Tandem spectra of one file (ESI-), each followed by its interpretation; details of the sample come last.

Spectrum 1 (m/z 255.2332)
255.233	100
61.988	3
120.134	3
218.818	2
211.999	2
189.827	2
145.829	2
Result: Ion formula probably C16H31O2-. tR 358 s. Collision energy 77.

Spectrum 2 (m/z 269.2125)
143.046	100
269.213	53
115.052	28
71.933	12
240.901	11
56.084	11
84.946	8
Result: Ion formula probably C16H29O3-. This scan alone may not settle the call. Some main peaks are unassigned, so the spectrum may be mixed. The spectrum may be mixed. tR 359 s. Collision energy 77.

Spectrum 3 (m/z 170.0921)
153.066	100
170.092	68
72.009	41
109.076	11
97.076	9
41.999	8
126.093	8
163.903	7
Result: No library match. Formula: undetermined. Mass differences fit NH3 to 153.066. tR 359 s. Collision energy 77.

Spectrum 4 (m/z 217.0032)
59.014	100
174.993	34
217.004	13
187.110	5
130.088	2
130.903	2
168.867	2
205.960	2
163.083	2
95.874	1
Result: Ion formula probably C4H9O8S-. Another ion of the same compound would help confirm this. Confidence 0.57. tR 360 s. Collision energy 77.
Annotated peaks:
59.014 C2H3O2- (C2H6O6S lost)
174.993 C2H7O7S- (C2H2O lost)
217.004 C4H9O8S- precursor

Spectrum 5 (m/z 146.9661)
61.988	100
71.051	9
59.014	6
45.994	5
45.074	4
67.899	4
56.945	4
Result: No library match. Formula: undetermined. tR 361 s. Collision energy 77.

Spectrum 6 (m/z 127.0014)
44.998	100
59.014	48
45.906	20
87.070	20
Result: Probably not a sample metabolite as such: salt cluster ion, C3H4O4Na-. This scan alone may not settle the call. Confidence 0.95. tR 361 s. Collision energy 77.

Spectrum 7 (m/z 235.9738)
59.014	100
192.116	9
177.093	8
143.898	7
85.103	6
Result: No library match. Formula: undetermined. tR 362 s. Collision energy 77.

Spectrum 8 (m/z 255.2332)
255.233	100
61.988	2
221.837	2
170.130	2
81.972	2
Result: Ion formula C16H31O2-; adduct and structure open. tR 362 s. Collision energy 77.

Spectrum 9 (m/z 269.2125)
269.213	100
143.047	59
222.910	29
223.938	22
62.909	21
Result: Ion formula C16H29O3-; adduct and structure open. This scan alone may not settle the call. The spectrum may be mixed. tR 362 s. Collision energy 77.

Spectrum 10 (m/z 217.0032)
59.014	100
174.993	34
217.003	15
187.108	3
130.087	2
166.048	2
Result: Ion formula probably C4H9O8S-. Another ion of the same compound would help confirm this. Confidence 0.61. tR 363 s. Collision energy 77.
Annotated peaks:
59.014 C2H3O2- (C2H6O6S lost)
174.993 C2H7O7S- (C2H2O lost)
217.003 C4H9O8S- precursor

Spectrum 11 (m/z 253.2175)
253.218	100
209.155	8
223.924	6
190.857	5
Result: Ion C16H29O2-, likely [M-H]- of C16H30O2; structure open. tR 364 s. Collision energy 77.

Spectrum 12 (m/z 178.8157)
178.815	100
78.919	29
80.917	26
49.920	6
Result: Reads as inorganic or metal-containing ion. This scan alone may not settle the call. Confidence 0.69. tR 365 s. Collision energy 77.

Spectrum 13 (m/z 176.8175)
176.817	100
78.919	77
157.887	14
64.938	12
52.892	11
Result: Reads as inorganic or metal-containing ion. Confidence 0.65. tR 365 s. Collision energy 77.

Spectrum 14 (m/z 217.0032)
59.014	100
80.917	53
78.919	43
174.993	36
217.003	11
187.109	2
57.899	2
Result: Ion formula probably C4H9O8S-. Another ion of the same compound would help confirm this. Confidence 0.59. tR 366 s. Collision energy 77.
Annotated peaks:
59.014 C2H3O2- (C2H6O6S lost)
174.993 C2H7O7S- (C2H2O lost)
217.003 C4H9O8S- precursor

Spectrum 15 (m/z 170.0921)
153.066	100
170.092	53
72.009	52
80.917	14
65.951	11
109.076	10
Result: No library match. Formula: undetermined. Mass differences fit NH3 to 153.066. tR 367 s. Collision energy 77.

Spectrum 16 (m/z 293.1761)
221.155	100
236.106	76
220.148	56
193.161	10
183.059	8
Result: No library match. Tentative formulas, best first: C17H25O4-, score 0.90. tR 367 s. Collision energy 77.

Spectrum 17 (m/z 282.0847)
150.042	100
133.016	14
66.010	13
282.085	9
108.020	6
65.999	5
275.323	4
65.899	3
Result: [M-H]- of C10H13N5O5, probably Guanosine, Nc1nc2c(ncn2C2OC(CO)C(O)C2O)c(=O)[nH]1. Class: Purine nucleosides. Confidence 0.83. tR 367 s. Collision energy 77.
Annotated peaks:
65.999 C3NO-
108.020 C4H2N3O- (C6H10N2O4 lost)
150.042 C5H4N5O- (C5H8O4 lost)
282.085 C10H12N5O5- precursor
Chance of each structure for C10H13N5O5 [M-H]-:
Guanosine, Nc1nc2c(ncn2C2OC(CO)C(O)C2O)c(=O)[nH]1, p=83%
not listed, p=17%

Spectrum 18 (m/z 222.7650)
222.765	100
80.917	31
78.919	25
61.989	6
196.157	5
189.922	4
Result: Reads as inorganic or metal-containing ion. This scan alone may not settle the call. Confidence 0.78. tR 367 s. Collision energy 77.

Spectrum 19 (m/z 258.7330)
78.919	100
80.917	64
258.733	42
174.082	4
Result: Reads as inorganic or metal-containing ion. This scan alone may not settle the call. Confidence 0.78. tR 367 s. Collision energy 77.

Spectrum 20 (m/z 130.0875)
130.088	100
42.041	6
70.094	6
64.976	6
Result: Ion formula C6H12NO2-; adduct and structure open. tR 367 s. Collision energy 77.

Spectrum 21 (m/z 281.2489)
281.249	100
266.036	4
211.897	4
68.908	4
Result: Ion formula C18H33O2-; adduct and structure open. tR 368 s. Collision energy 77.

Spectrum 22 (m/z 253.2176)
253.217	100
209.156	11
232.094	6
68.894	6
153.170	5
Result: Tentatively the lipid FA 16:1 (C16H30O2, [M-H]-). tR 368 s. Collision energy 77.

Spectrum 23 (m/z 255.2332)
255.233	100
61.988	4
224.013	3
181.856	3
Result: Ion formula C16H31O2-; adduct and structure open. tR 369 s. Collision energy 77.

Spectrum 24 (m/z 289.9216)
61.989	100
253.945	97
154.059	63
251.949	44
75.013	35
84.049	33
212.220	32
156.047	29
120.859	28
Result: Reads as inorganic or metal-containing ion. This scan alone may not settle the call. Confidence 0.78. tR 371 s. Collision energy 77.

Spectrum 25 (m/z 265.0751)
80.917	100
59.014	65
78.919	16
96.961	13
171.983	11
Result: Ion formula probably C10H17O6S-. This scan alone may not settle the call. Some main peaks are unassigned, so the spectrum may be mixed. tR 372 s. Collision energy 77.

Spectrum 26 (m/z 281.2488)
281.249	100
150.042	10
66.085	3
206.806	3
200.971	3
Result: Ion formula C18H33O2-; adduct and structure open. tR 372 s. Collision energy 77.

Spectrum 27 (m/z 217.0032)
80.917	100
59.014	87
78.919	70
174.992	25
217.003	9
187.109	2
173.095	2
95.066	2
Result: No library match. Formula: undetermined. The spectrum may be mixed. tR 372 s. Collision energy 77.

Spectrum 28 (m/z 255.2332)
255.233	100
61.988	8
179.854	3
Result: Ion formula C16H31O2-; adduct and structure open. This scan alone may not settle the call. tR 372 s. Collision energy 77.

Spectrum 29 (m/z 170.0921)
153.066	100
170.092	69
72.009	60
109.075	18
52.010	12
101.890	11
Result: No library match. Formula: undetermined. Mass differences fit NH3 to 153.066. tR 373 s. Collision energy 77.

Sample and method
Species: Escherichia coli
Acquired on: Thermo Orbitrap Exploris 240
Preparation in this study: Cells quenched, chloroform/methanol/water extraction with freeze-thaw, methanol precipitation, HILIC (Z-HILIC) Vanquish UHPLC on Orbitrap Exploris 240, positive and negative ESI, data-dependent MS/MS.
Sample: material: bacterial cell pellet; dose: 4x MIC; time: 2 h; strain: clinical isolate
Dataset: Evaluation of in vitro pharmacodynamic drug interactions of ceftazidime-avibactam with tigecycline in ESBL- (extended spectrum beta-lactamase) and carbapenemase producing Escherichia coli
